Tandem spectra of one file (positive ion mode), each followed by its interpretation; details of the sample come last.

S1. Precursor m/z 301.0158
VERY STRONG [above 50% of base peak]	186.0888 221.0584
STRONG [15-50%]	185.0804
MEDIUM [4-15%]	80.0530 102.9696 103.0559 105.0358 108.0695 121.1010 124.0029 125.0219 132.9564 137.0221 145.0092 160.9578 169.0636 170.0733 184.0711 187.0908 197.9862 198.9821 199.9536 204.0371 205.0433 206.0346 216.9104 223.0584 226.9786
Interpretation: Mass differences fit SO3 to 221.0584. No confident formula. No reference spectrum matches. RT 103 s.

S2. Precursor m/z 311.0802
VERY STRONG [above 50% of base peak]	156.0764 [C6H10N3O2+ (*Nc1cc(OC)nc(OC)n1)]
STRONG [15-50%]	92.0498 [C6H6N+ (*c1ccc(N)cc1)] 108.0444 [C6H6NO+] 156.0109 [C6H6NO2S+ (*S(=O)(=O)c1ccc(N)cc1)] 311.0804 [C12H15N4O4S+ (precursor)]
MEDIUM [4-15%]	154.0610 [C6H8N3O2+ (*Nc1cc(OC)nc(OC)n1)] 155.0679 157.0787 173.0577 218.0221 [C6H8N3O4S+ (*S(=O)(=O)Nc1cc(OC)nc(OC)n1)] 230.0793 245.1024 [C12H13N4O2+ loss of H2O2S]
WEAK [below 4%]	109.0476 125.0577 127.0498 141.0528 157.0139
Interpretation: Likely Sulfadimethoxine, COc1cc(NS(=O)(=O)c2ccc(N)cc2)nc(OC)n1 (C12H14N4O4S, [M+H]+). Likely class: Benzene and substituted derivatives. Estimated probability 0.79. RT 234 s.
Ranked candidates for C12H14N4O4S [M+H]+: Sulfadimethoxine, COc1cc(NS(=O)(=O)c2ccc(N)cc2)nc(OC)n1: 79%; sulphamoprine, COc1cc(OC)nc(NS(=O)(=O)c2ccc(N)cc2)n1: 9%; Sulfadoxine, COc1ncnc(NS(=O)(=O)c2ccc(N)cc2)c1OC: 5%; none of these: 7%

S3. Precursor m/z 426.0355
VERY STRONG [above 50% of base peak]	156.0114 [C6H6NO2S+]
STRONG [15-50%]	247.0530 [C12H11N2O2S+] 311.0155 [C12H11N2O4S2+]
MEDIUM [4-15%]	92.0498 [C6H6N+] 108.0455 156.0804 [C11H10N+] 157.0146 166.0659 [C12H8N+] 183.0939 248.0589
WEAK [below 4%]	93.0545 116.0266 140.0168 157.0822 158.0050 275.0555 312.0152 326.9557
Interpretation: Ion C15H16N5O4S3+, likely [M+H]+ of C15H15N5O4S3; structure open. Estimated probability 0.83. RT 241 s.
Ranked candidates for C15H15N5O4S3 [M+H]+: Cc1nnc(NS(=O)(=O)c2ccc(NS(=O)(=O)c3ccc(N)cc3)cc2)s1 (in silico): 23%; none of these: 77%

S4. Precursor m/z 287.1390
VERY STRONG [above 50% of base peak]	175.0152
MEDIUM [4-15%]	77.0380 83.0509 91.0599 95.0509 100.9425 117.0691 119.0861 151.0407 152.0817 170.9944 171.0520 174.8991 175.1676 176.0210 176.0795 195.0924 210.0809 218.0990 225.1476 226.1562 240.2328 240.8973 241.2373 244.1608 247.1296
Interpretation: Candidate ion formulas, none certain: C14H24O4P+ (39% of fragment height). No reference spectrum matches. RT 304 s.

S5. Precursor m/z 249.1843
VERY STRONG [above 50% of base peak]	193.1221 [C12H17O2+ loss of C4H8]
STRONG [15-50%]	137.0595 [C8H9O2+] 249.1839 [C16H25O2+ (precursor)]
MEDIUM [4-15%]	104.9923 119.0480 [C8H7O+] 131.0469 138.0624 141.0933 194.1262 207.1408 218.8976
Interpretation: Best ion formula, uncertain: C16H25O2+. A better scan would help confirm this. Estimated probability 0.79. RT 406 s.

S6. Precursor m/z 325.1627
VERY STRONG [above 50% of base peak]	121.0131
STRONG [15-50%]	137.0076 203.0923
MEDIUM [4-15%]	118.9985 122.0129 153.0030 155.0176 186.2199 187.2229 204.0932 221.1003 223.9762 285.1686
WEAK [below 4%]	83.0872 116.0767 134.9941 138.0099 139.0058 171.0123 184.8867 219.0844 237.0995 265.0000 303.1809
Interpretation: Candidate ion formulas, none certain: C17H25O6+ (59% of fragment height). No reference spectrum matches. RT 428 s.

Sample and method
Instrument: impact
Preparation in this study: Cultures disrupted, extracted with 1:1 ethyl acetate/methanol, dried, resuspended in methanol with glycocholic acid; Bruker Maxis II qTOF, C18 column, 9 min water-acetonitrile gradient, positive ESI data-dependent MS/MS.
Sample metadata: run type: standard; setting: static 24-well plate, 37 C; time: 72 h
Dataset: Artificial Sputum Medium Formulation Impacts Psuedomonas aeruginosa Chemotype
Keywords: artificial sputum medium, ASM, Biofilm
MassIVE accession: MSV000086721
